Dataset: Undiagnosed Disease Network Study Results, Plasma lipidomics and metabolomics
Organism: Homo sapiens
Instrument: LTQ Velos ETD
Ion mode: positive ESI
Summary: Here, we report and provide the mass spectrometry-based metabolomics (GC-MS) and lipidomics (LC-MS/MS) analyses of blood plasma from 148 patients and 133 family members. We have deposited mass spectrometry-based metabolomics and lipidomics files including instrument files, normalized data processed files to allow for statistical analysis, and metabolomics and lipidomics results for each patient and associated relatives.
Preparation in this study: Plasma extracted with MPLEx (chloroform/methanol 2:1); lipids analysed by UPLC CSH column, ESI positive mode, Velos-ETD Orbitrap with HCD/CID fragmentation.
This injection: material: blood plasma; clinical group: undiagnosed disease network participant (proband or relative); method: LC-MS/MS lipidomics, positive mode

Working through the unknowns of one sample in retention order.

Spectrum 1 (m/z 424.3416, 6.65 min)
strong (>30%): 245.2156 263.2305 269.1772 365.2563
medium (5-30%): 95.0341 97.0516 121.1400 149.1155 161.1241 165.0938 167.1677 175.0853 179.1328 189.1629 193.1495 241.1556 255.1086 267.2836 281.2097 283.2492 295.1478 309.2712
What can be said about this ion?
Best ion formula, uncertain: C25H46NO4+. A better scan would help confirm this.

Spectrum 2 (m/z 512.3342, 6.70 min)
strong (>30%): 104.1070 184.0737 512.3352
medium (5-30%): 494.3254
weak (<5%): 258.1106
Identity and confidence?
Tentatively the lipid LPC 16:0;O (C24H50NO8P, [M+H]+). Confidence 0.97.
Assigned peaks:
  104.1070 = C5H14NO+
  184.0737 = C5H15NO4P+
  258.1106 = C8H21NO6P+
  494.3254 = C24H49NO7P+ loss of H2O
  512.3352 = precursor

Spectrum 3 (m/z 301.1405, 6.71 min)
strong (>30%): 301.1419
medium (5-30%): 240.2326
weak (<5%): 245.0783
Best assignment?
Composition C16H22NaO4+; not identified further. This ion alone may not settle the call.

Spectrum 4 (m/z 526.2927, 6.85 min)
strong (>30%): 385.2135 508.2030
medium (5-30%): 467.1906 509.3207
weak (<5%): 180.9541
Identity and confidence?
Composition C27H45NO7P+; not identified further. A better scan would help confirm this. Some main peaks are unassigned, so the spectrum may be mixed.

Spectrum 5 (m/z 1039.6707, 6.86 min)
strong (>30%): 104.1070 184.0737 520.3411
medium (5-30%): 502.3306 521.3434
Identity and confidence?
Best ion formula, uncertain: C52H101N2O14P2+. Confidence 0.84.
Assigned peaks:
  104.1070 = C5H14NO+
  184.0737 = C5H15NO4P+

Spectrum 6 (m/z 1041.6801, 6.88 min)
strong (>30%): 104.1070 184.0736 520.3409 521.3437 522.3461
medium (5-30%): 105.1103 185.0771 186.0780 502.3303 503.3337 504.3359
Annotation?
Best ion formula, uncertain: C52H101N2O14P2+. The selected precursor is its M+2 isotope peak. Confidence 0.69.

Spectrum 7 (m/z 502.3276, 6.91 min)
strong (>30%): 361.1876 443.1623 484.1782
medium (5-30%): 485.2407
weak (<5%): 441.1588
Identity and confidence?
Best ion formula, uncertain: C26H49NO6P+. A better scan would help confirm this. Some main peaks are unassigned, so the spectrum may be mixed.

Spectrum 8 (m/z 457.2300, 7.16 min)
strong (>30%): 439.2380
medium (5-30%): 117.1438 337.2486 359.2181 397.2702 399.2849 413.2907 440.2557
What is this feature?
Composition C21H39NaO7P+; not identified further. A better scan would help confirm this. Some main peaks are unassigned, so the spectrum may be mixed.

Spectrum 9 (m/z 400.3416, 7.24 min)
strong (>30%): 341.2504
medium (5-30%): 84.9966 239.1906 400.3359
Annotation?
Composition C23H46NO4+; not identified further. A better scan would help confirm this. Some main peaks are unassigned, so the spectrum may be mixed.

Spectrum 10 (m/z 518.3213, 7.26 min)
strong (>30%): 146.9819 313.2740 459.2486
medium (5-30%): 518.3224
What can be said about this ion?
Tentatively the lipid LPC 16:0 (C24H50NO7P, [M+Na]+). Confidence 0.64.
Assigned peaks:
  146.9819 = C2H5NaO4P+
  313.2740 = C19H37O3+
  459.2486 = C21H41NaO7P+ loss of C3H9N
  518.3224 = precursor

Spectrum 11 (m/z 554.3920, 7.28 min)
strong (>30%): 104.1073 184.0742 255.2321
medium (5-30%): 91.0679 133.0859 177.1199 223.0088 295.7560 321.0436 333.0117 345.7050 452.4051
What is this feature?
Best ion formula, uncertain: C26H57N3O7P+. A better scan would help confirm this. Confidence 0.70.
Assigned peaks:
  104.1073 = C5H14NO+
  184.0742 = C5H15NO4P+
  255.2321 = C16H31O2+

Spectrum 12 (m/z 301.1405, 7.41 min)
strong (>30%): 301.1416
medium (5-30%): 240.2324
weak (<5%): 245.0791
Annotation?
Composition C16H22NaO4+; not identified further. This ion alone may not settle the call.

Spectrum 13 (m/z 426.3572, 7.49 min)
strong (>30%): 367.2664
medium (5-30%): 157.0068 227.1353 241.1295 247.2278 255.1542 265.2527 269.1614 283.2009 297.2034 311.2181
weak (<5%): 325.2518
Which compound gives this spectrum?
Best ion formula, uncertain: C25H48NO4+. Some main peaks are unassigned, so the spectrum may be mixed.

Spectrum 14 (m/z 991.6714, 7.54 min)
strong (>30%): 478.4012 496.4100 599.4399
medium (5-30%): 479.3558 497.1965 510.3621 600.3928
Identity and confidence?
Composition C48H101N2O14P2+; not identified further. A better scan would help confirm this.

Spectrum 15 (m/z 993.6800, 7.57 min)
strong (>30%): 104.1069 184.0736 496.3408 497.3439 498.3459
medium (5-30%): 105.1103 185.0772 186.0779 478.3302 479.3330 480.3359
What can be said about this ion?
Best ion formula, uncertain: C48H101N2O14P2+. The selected precursor is its M+2 isotope peak. Confidence 0.76.

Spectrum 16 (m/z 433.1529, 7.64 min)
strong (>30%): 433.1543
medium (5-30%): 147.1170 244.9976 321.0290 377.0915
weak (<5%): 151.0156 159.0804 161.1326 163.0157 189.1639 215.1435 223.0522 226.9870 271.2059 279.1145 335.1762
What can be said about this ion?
Precursor loses C4H8 to 377.0915. Fragments with one fitting formula: 161.1326 C12H17+, 147.1170 C11H15+. Candidate ion formulas, none certain: C24H27NaO4P+ (score 0.26, explains 100%). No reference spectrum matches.

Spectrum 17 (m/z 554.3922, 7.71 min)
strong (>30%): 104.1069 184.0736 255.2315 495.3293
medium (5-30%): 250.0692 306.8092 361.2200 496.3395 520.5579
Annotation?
Best ion formula, uncertain: C26H57N3O7P+. A better scan would help confirm this. Confidence 0.70.
Assigned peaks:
  104.1069 = C5H14NO+
  184.0736 = C5H15NO4P+
  255.2315 = C16H31O2+
  496.3395 = C24H51NO7P+ loss of C2H6N2

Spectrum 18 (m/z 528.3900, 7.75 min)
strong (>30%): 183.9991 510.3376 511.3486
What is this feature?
Best ion formula, uncertain: C29H54NO7+. A better scan would help confirm this.

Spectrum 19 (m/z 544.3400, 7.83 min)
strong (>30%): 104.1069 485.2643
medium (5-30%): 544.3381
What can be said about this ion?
Best ion formula, uncertain: C28H51NO7P+.

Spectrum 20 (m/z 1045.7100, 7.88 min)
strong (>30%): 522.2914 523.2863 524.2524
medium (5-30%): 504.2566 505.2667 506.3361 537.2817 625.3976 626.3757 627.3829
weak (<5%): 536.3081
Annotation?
Best ion formula, uncertain: C52H105N2O14P2+. The selected precursor is its M+2 isotope peak.

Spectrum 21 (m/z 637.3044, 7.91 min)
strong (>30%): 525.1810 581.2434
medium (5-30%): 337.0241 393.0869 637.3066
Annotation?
Best ion formula, uncertain: C33H51O8P2+. This ion alone may not settle the call. Confidence 0.71.
Assigned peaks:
  337.0241 = C11H15O8P2+
  393.0869 = C15H23O8P2+
  525.1810 = C25H35O8P2+
  581.2434 = C29H43O8P2+ loss of C4H8
  637.3066 = precursor

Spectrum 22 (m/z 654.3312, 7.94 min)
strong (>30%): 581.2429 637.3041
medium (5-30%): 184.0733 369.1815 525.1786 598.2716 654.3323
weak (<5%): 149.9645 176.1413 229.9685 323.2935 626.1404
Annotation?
Best ion formula, uncertain: C33H54NO8P2+. Confidence 0.58.
Assigned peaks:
  184.0733 = C5H15NO4P+
  323.2935 = C21H39O2+
  369.1815 = C19H30O5P+
  525.1786 = C25H35O8P2+
  581.2429 = C29H43O8P2+ loss of C4H11N
  598.2716 = C29H46NO8P2+ loss of C4H8
  637.3041 = C33H51O8P2+ loss of NH3
  654.3323 = precursor
Structure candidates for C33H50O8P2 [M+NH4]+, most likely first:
  CC(C)(C)c1ccc(OP2(=O)OCC3(CO2)COP(=O)(Oc2ccc(C(C)(C)C)cc2C(C)(C)C)OC3)c(C(C)(C)C)c1, p=33%
  not listed, p=67%
